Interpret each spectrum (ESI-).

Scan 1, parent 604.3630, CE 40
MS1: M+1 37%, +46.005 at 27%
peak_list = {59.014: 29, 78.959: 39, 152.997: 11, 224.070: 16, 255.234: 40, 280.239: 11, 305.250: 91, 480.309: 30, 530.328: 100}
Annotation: A weak lead: LPC 20:3, C28H52NO7P, [M+CH3COO]-. Eluted at 14.8 min.
Peaks:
- 530.328: C27H49NO7P- (C3H6O2 lost)
- 305.250: C20H33O2-
- 255.234: C16H31O2-
- 224.070: C7H15NO5P-
- 152.997: C3H6O5P-
- 78.959: O3P-
- 59.014: C2H3O2-

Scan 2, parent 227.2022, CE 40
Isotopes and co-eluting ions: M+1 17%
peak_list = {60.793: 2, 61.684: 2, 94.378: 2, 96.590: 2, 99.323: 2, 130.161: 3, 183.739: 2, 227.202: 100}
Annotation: Best ion formula, uncertain: C14H27O2-. A better scan would help confirm this. Eluted at 14.8 min.

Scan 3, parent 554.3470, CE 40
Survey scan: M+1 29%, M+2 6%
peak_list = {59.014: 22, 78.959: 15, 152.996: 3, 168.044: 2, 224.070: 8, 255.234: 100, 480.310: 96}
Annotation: Probably LPC 16:0, C24H50NO7P, as [M+CH3COO]-. Eluted at 14.8 min.
Peaks:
- 480.310: C23H47NO7P- (C3H6O2 lost)
- 255.234: C16H31O2-
- 224.070: C7H15NO5P-
- 78.959: O3P-
- 59.014: C2H3O2-

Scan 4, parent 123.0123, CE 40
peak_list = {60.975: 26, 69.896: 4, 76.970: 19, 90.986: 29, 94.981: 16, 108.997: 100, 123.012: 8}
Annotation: Best ion formula, uncertain: C3H7O3S-. Eluted at 14.8 min.
Peaks:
- 123.012: C3H7O3S- (precursor)
- 108.997: C2H5O3S- (CH2 lost)
- 94.981: CH3O3S- (C2H4 lost)
- 90.986: C2H3O2S- (CH4O lost)
- 76.970: CHO2S- (C2H6O lost)
- 60.975: CHOS- (C2H6O2 lost)

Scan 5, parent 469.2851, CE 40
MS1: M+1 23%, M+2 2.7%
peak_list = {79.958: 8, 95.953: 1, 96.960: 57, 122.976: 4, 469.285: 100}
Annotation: Tentatively CCCCCCCCCCCCCCOCCOCCOCCOCCOS(=O)(=O)O or a related isomer (C22H46O8S, [M-H]-). Eluted at 14.8 min.
Possible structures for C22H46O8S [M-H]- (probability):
- CCCCCCCCCCCCCCOCCOCCOCCOCCOS(=O)(=O)O 0.51
- something else 0.49
Peaks:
- 469.285: C22H45O8S- (precursor)
- 122.976: C2H3O4S-
- 96.960: HO4S-

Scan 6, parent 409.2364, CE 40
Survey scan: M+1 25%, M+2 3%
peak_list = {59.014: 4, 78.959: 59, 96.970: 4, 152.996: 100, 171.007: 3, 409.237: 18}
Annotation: Probably LPA 16:0, C19H39O7P, as [M-H]-. Eluted at 14.8 min.
Peaks:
- 409.237: C19H38O7P- (precursor)
- 152.996: C3H6O5P-
- 96.970: H2O4P-
- 78.959: O3P-
- 59.014: C2H3O2-

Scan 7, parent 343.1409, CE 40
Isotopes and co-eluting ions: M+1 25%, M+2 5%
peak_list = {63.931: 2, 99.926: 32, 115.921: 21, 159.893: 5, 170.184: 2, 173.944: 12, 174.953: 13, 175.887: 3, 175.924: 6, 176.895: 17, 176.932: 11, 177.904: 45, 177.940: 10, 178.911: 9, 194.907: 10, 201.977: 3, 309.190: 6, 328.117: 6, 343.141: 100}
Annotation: Likely metal adduct ion. Eluted at 14.8 min.

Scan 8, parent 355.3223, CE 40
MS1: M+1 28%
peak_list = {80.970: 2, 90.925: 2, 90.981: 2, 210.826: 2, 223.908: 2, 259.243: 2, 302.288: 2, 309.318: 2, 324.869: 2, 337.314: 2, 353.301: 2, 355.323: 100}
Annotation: Best ion formula, uncertain: C22H43O3-. Eluted at 14.8 min.

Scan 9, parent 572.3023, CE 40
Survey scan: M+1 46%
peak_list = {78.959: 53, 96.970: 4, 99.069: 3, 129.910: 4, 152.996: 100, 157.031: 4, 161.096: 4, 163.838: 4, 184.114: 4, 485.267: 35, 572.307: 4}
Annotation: A weak lead: LPS 22:4, C28H48NO9P, [M-H]-. Eluted at 14.8 min.
Peaks:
- 572.307: C28H47NO9P- (precursor)
- 485.267: C25H42O7P- (C3H5NO2 lost)
- 152.996: C3H6O5P-
- 96.970: H2O4P-
- 78.959: O3P-

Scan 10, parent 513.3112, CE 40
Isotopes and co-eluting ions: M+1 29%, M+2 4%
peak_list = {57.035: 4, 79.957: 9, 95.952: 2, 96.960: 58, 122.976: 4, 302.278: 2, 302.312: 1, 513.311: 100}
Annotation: Tentatively CCCCCCCCCCCCCCOCCOCCOCCOCCOCCOS(=O)(=O)O or a related isomer (C24H50O9S, [M-H]-). Eluted at 14.8 min.
Possible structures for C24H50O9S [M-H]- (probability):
- CCCCCCCCCCCCCCOCCOCCOCCOCCOCCOS(=O)(=O)O 0.26
- CCCCCCCCCCCCOCC(C)OCC(C)OCCOCCOCCOS(=O)(=O)O (in silico) 0.04
- something else 0.70
Peaks:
- 513.311: C24H49O9S- (precursor)
- 122.976: C2H3O4S-
- 96.960: HO4S-
- 57.035: C3H5O-

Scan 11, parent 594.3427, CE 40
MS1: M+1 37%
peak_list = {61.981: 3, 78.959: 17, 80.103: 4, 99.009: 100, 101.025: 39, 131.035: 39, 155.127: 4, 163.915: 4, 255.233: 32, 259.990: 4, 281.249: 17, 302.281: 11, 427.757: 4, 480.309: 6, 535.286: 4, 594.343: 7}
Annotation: Probably PC 20:1;O2, C28H54NO10P, as [M-H]-. Eluted at 14.8 min.
Peaks:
- 594.343: C28H53NO10P- (precursor)
- 281.249: C18H33O2-
- 255.233: C16H31O2-
- 131.035: C5H7O4-
- 101.025: C4H5O3-
- 99.009: C4H3O3-
- 78.959: O3P-

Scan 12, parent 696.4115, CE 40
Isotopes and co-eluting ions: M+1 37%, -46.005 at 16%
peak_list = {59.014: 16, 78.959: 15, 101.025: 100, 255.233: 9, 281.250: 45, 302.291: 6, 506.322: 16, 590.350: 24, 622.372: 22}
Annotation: Best ion formula, uncertain: C33H63NO12P-. This ion alone may not settle the call. Eluted at 14.8 min.
Peaks:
- 590.350: C29H53NO9P- (C4H10O3 lost)
- 281.250: C18H33O2-
- 255.233: C16H31O2-
- 101.025: C4H5O3-
- 78.959: O3P-
- 59.014: C2H3O2-

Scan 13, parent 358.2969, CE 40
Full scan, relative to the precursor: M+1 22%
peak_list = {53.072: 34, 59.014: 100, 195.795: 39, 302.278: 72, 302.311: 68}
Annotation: Composition C20H40NO4-; not identified further. Some main peaks are unassigned, so the spectrum may be mixed. Eluted at 14.8 min.

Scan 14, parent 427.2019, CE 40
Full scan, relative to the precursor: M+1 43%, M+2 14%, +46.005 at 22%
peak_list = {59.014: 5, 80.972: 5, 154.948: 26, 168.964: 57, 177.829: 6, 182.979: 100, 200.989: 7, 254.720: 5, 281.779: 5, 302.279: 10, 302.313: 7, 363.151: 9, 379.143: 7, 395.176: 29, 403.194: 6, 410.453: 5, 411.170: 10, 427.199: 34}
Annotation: Neutral losses: CH4O to 395.176. No confident formula. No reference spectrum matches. Eluted at 14.8 min.

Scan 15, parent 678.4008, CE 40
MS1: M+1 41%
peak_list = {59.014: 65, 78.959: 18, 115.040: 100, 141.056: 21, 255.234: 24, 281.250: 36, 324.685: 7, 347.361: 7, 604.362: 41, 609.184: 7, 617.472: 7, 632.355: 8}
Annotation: Best ion formula, uncertain: C33H61NO11P-. Eluted at 14.8 min.
Peaks:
- 255.234: C16H31O2-
- 141.056: C7H9O3-
- 115.040: C5H7O3-
- 78.959: O3P-
- 59.014: C2H3O2-

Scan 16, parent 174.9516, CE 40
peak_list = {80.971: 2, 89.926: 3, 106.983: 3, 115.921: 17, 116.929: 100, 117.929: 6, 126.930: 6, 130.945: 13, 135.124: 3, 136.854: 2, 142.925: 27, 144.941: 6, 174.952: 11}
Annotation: Likely inorganic or metal-containing ion. Eluted at 14.8 min.

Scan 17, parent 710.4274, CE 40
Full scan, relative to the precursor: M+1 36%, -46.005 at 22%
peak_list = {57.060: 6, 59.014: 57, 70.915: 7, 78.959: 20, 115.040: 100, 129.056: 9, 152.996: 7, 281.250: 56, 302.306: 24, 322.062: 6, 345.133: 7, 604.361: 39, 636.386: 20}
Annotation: Best ion formula, uncertain: C34H65NO12P-. Eluted at 14.9 min.
Peaks:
- 345.133: C12H26O9P-
- 281.250: C18H33O2-
- 152.996: C3H6O5P-
- 129.056: C6H9O3-
- 115.040: C5H7O3-
- 78.959: O3P-
- 59.014: C2H3O2-

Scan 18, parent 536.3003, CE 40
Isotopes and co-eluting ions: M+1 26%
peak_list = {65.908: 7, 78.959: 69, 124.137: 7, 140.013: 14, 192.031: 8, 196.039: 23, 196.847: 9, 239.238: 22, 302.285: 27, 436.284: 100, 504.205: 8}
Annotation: A weak lead: PE O-20:2;O2, C25H48NO9P, [M-H]-. A better scan would help confirm this. Eluted at 14.9 min.
Peaks:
- 436.284: C21H43NO6P- (C4H4O3 lost)
- 196.039: C5H11NO5P-
- 192.031: C9H6NO4-
- 140.013: C2H7NO4P-
- 78.959: O3P-

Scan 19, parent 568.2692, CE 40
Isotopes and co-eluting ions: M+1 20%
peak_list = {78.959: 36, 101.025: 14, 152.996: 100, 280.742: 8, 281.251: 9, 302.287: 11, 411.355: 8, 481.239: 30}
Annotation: Probably LPS 22:6, C28H44NO9P, as [M-H]-. Eluted at 14.9 min.
Peaks:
- 481.239: C25H38O7P- (C3H5NO2 lost)
- 302.287: C21H36N-
- 152.996: C3H6O5P-
- 101.025: C4H5O3-
- 78.959: O3P-

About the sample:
Organism or sample type: Mus musculus
Instrument: Thermo Q Exactive HF hybrid Orbitrap
Genotype: wild type
Strain: FVB129 (wild-type control for FMR1)
Material: anterior cingulate cortex
Sample metadata: treatment: WT; sample source: Anterior Cingulate Cortex; chromatography: Reversed phase; Thermo Hypersil GOLD aQ (100 x 2.1mm,1.9um)
Title: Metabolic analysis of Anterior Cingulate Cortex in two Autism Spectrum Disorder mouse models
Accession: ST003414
